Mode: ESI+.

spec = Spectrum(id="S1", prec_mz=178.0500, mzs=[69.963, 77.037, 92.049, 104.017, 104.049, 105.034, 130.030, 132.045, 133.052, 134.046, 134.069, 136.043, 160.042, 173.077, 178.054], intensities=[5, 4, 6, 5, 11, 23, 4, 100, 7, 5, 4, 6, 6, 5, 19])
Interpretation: Ion formula probably C9H8NO3+. This spectrum alone may not be enough to confirm it. Confidence 0.75. Elutes at 3.2 min.
Fragment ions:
- m/z 132.045 C8H6NO+ (loss of CH2O2)
- m/z 105.034 C7H5O+ (loss of C2H3NO2)
- m/z 104.049 C7H6N+ (loss of C2H2O3)
- m/z 92.049 C6H6N+ (loss of C3H2O3)
Possible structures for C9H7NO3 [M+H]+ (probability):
- 6% 4,8-dihydroxy-1H-quinolin-2-one, O=c1cc(O)c2cccc(O)c2[nH]1
- 4% 4,6-dihydroxy-1H-quinolin-2-one, O=c1cc(O)c2cc(O)ccc2[nH]1
- 90% something else

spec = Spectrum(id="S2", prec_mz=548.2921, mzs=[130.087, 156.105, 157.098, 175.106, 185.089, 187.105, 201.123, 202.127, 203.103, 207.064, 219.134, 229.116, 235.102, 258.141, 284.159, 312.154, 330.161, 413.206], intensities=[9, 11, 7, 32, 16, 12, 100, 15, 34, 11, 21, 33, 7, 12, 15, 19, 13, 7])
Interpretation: Ion formula probably C23H42N5O10+. Confidence 0.53. Elutes at 3.1 min.
Fragment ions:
- m/z 330.161 C9H24N5O8+
- m/z 284.159 C13H22N3O4+
- m/z 258.141 C6H20N5O6+
- m/z 229.116 C8H15N5O3+•
- m/z 219.134 C9H19N2O4+
- m/z 207.064 C11H11O4+
- m/z 203.103 C8H15N2O4+
- m/z 201.123 C9H17N2O3+
- m/z 130.087 C6H12NO2+

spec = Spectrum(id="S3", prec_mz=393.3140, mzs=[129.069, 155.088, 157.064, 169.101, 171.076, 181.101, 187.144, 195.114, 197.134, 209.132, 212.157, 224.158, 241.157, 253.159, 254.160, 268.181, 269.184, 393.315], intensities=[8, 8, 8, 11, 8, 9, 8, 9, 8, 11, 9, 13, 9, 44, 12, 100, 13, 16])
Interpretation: Ion formula probably C28H41O+. Confidence 0.54. Elutes at 10.3 min.
Fragment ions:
- m/z 393.315 C28H41O+ (precursor)
- m/z 268.181 C19H24O+•
- m/z 253.159 C18H21O+
- m/z 209.132 C16H17+
- m/z 181.101 C14H13+
- m/z 169.101 C13H13+
- m/z 157.064 C11H9O+
- m/z 129.069 C10H9+

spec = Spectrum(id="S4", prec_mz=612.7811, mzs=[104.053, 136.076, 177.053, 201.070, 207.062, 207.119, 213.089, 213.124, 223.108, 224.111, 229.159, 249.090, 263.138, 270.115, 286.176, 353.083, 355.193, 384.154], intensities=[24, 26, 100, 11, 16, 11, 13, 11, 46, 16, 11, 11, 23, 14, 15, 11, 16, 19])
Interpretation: No annotation. Elutes at 3.9 min.

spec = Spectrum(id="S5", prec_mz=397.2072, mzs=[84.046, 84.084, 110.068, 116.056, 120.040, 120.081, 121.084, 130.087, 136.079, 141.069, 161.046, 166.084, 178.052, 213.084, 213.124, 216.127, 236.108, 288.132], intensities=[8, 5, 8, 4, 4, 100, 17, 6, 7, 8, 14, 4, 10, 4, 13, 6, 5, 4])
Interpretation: Ion formula probably C18H29N4O6+. This ion alone may not settle the call. Confidence 0.64. Elutes at 2.7 min.
Fragment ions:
- m/z 236.108 C16H14NO+
- m/z 213.124 C10H17N2O3+
- m/z 213.084 C4H13N4O6+
- m/z 161.046 C7H5N4O+
- m/z 120.081 C8H10N+

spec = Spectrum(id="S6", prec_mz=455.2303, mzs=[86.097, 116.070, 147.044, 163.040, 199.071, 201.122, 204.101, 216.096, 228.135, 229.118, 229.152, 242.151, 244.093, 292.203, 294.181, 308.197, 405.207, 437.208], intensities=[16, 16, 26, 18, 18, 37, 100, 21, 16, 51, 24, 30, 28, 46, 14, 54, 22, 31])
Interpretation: Low-mass fragments fit 116.070 C5H10NO2+, 86.097 C5H12N+. Commonly read as 86.097 (leucine or isoleucine immonium), though other structures fit. Elutes at 3.7 min.

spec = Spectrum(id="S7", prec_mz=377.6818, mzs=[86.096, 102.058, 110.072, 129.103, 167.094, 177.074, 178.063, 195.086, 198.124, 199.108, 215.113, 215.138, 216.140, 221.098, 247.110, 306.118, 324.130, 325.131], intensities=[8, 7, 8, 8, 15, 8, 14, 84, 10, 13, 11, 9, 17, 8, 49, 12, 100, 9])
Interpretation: Low-mass fragments fit 129.103 C6H13N2O+, 86.096 C5H12N+. Elutes at 3.4 min.

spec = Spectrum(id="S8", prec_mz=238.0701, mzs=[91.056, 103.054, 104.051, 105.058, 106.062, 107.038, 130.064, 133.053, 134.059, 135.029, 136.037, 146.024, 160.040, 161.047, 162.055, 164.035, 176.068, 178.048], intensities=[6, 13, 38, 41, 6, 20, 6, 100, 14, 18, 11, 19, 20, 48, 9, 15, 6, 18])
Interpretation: Likely formula C11H11NO5 ([M+H]+, ion C11H12NO5+). Confidence 0.90. Elutes at 2.7 min.
Fragment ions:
- m/z 164.035 C8H6NO3+ (loss of C3H6O2)
- m/z 162.055 C9H8NO2+ (loss of C2H4O3)
- m/z 161.047 C9H7NO2+•
- m/z 160.040 C9H6NO2+ (loss of C2H6O3)
- m/z 135.029 C4H7O5+
- m/z 133.053 C8H7NO+•
- m/z 105.058 C7H7N+•
- m/z 103.054 C8H7+

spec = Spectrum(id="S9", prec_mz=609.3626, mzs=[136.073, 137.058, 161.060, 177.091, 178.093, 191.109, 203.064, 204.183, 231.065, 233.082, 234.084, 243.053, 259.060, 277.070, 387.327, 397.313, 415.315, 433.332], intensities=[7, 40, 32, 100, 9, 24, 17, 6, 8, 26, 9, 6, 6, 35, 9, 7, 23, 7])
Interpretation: Ion formula probably C33H53O10+. This spectrum alone may not be enough to confirm it. Confidence 0.50. Elutes at 7.1 min.
Fragment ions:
- m/z 433.332 C27H45O4+
- m/z 387.327 C26H43O2+
- m/z 277.070 C14H13O6+
- m/z 259.060 C14H11O5+
- m/z 233.082 C13H13O4+
- m/z 231.065 C13H11O4+
- m/z 177.091 C11H13O2+
- m/z 161.060 C10H9O2+

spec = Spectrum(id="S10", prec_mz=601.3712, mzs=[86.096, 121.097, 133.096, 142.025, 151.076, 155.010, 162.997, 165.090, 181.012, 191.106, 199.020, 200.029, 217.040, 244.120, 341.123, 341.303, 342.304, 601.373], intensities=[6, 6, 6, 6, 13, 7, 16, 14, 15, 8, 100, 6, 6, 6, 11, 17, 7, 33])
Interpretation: Ion formula probably C35H53O8+. A better scan would help confirm this. Much of the strong signal is not assigned to this ion. Elutes at 6.7 min.

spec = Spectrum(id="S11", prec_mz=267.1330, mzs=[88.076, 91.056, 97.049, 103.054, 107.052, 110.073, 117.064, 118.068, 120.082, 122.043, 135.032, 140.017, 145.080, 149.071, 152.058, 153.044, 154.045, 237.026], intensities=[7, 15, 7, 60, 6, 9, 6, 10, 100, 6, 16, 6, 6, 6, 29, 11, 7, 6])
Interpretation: Likely formula C13H18N2O4 ([M+H]+, ion C13H19N2O4+). Elutes at 1.0 min.

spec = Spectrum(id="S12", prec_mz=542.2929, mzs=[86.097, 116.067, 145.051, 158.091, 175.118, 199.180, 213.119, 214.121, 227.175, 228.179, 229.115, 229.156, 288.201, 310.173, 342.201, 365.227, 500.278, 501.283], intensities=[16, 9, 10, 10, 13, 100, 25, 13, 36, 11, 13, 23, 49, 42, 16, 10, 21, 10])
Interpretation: Low-mass fragments fit 145.051 C7H5N4+, 86.097 C5H12N+. Commonly read as 86.097 (leucine or isoleucine immonium), though other structures fit. Elutes at 3.3 min.

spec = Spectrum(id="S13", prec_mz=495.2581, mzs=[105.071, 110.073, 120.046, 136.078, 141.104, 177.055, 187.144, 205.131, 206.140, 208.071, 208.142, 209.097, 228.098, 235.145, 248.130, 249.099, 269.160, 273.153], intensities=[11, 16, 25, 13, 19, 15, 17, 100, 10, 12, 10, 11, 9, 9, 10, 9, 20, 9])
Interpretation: Unassigned. Elutes at 4.1 min.

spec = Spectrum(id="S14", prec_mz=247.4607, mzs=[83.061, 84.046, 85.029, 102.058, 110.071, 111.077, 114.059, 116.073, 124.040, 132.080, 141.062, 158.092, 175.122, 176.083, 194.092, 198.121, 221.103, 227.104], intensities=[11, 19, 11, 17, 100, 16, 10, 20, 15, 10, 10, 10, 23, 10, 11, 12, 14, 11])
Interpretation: Unassigned. Elutes at 2.7 min.

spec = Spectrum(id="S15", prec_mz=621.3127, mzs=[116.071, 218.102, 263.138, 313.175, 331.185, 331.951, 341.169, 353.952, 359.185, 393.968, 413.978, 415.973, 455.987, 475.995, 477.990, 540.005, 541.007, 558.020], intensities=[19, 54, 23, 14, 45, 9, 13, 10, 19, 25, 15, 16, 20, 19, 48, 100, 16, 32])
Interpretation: Low-mass fragments fit 116.071 C5H10NO2+. Elutes at 4.0 min.

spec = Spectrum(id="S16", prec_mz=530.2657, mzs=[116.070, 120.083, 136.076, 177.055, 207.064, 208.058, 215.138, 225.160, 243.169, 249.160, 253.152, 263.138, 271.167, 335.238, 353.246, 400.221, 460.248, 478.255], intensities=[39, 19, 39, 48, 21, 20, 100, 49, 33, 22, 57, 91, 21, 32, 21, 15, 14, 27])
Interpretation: Low-mass fragments fit 136.076 C8H10NO+, 116.070 C5H10NO2+. Commonly read as 136.076 (tyrosine immonium), though other structures fit. Elutes at 3.9 min.

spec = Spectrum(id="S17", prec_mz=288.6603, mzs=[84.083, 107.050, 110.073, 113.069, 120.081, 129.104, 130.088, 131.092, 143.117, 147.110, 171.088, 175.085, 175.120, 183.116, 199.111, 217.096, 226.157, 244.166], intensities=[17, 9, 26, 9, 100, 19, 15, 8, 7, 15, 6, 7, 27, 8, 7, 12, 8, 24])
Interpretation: No annotation. Elutes at 2.7 min.

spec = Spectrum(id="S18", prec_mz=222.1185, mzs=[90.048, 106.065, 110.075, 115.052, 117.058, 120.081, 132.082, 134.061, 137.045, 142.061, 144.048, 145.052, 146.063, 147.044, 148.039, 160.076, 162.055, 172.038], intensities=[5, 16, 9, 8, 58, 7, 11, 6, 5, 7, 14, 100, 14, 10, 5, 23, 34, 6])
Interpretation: Unknown. Elutes at 3.1 min.

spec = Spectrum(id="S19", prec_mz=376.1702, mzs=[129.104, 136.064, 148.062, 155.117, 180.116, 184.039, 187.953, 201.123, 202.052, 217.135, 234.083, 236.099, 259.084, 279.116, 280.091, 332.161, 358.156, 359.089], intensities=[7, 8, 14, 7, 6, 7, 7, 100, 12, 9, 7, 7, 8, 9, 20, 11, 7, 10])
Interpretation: Ion formula probably C15H26N3O8+. Confidence 0.52. Elutes at 1.8 min.
Fragment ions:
- m/z 217.135 C13H17N2O+
- m/z 201.123 C9H17N2O3+
- m/z 184.039 C11H6NO2+
Possible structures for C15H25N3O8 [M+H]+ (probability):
- 16% Val-Glu-Glu, CC(C)C(N)C(=O)NC(CCC(=O)O)C(=O)NC(CCC(=O)O)C(=O)O
- 4% Glu-Val-Glu, CC(C)C(NC(=O)C(N)CCC(=O)O)C(=O)NC(CCC(=O)O)C(=O)O
- 80% something else

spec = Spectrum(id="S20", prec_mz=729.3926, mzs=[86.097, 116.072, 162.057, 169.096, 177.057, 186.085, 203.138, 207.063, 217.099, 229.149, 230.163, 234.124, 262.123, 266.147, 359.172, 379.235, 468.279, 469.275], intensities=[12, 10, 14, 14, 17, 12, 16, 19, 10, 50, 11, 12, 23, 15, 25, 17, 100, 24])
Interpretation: Low-mass fragments fit 86.097 C5H12N+. Elutes at 4.1 min.

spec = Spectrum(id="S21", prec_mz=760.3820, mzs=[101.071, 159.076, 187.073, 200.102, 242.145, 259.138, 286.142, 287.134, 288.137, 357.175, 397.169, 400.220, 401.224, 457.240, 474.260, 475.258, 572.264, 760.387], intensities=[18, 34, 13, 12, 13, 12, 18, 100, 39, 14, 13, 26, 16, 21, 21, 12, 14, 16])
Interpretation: Low-mass fragments fit 159.076 C6H11N2O3+, 101.071 C4H9N2O+. Elutes at 3.2 min.

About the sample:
Sample origin: Mus musculus
Instrument: maXis
Study design: Antibiotic-treated mice were gavaged with individual bile acids (glycocholic, taurocholic, tyrosocholic, or a phenylalanocholic/leucocholic/tyrosocholic mix) or vehicle. Tissues and blood from many body sites were profiled by LC-MS to map bile acid distribution.
Sample metadata: method: C18 reverse phase, ESI positive, maXis Impact HD; extract: methanol-water (7:3); material: caecum; health: healthy; treatment: gavage of Taurocholic acid; background: antibiotic treated (ampicillin, vancomycin, neomycin, metronidazole)
Project: Antibiotic Mice All Tissue
Keywords: Antibiotics, Bile Acids, Mice tissue
